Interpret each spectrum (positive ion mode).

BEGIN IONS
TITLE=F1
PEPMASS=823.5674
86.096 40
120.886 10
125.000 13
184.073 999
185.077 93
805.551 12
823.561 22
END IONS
Probably PC 38:6;O, C46H80NO9P, as [M+H]+. The selected precursor is its M+1 isotope peak. tR 5.7 min. CE 30.

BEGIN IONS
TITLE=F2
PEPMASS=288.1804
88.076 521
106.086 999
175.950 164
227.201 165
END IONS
Composition C14H26NO5+; not identified further. A better scan would help confirm this. The spectrum may be mixed. tR 5.7 min. CE 30.
Annotated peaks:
  106.086 C4H12NO2+
  88.076 C4H10NO+

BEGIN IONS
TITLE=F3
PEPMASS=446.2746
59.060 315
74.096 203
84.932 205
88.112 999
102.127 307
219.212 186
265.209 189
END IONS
Small ions: 102.127 C6H16N+, 88.112 C5H14N+, 74.096 C4H12N+, 59.060 C2H7N2+. The spectrum may be mixed. tR 5.7 min. CE 30.

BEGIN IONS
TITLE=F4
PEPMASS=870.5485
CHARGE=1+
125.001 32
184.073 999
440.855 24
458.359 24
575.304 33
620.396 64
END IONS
Ion formula probably C46H81NO12P+. tR 5.7 min. CE 30.
Annotated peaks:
  184.073 C5H15NO4P+

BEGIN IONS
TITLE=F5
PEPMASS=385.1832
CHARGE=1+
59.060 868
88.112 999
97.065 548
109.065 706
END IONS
Ion formula probably C17H30NaO8+. Another ion of the same compound would help confirm this. The spectrum may be mixed. tR 5.7 min. CE 30.

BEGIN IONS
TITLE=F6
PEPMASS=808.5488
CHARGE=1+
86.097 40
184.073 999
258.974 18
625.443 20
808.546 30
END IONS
Ion formula probably C45H79NO9P+. tR 5.7 min. CE 30.
Annotated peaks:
  808.546 C45H79NO9P+ precursor
  184.073 C5H15NO4P+
  86.097 C5H12N+

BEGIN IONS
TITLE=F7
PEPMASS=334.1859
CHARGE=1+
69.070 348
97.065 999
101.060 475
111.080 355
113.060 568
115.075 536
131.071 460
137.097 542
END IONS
Ion C15H28NO7+, likely [M+NH4]+ of C15H24O7; structure open. tR 5.7 min. CE 30.
Annotated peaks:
  137.097 C9H13O+
  131.071 C6H11O3+
  115.075 C6H11O2+
  113.060 C6H9O2+
  111.080 C7H11O+
  101.060 C5H9O2+
  97.065 C6H9O+
  69.070 C5H9+

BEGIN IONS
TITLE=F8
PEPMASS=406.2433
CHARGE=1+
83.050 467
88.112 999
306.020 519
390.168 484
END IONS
Ion formula probably C19H36NO8+. A better scan would help confirm this. tR 5.7 min. CE 30.

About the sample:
Sample origin: Caenorhabditis elegans
Acquired on: Thermo Orbitrap ID-X Tribrid
Study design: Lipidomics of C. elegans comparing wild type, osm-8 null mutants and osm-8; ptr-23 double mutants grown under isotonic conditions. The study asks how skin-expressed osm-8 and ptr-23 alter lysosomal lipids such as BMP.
Method: positive mode lipidomics, C18
Genotype: wild type
Material: whole worms (day 1 adults)
Medium: NGM plates with OP50, 51 mM NaCl
Time: day 1 adult
Study: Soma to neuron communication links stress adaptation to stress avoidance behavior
